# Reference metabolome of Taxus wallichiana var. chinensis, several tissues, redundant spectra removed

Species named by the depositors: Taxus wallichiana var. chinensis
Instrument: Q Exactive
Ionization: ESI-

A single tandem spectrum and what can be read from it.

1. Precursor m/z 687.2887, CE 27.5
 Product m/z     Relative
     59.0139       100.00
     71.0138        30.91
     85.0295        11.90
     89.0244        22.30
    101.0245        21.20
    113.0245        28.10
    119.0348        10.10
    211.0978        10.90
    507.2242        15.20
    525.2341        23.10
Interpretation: Neutral losses: C6H12O6 to 507.2242. By mass alone: 113.0245 C5H5O3-, 101.0245 C4H5O3-, 89.0244 C3H5O3-, 85.0295 C4H5O2-, 71.0138 C3H3O2-, 59.0139 C2H3O2-. Commonly read as 113.0245 (hexuronic acid or hexose fragment), 89.0244 (lactate), though other structures fit. Candidate ion formulas, none certain: C32H47O16- 0.48. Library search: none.
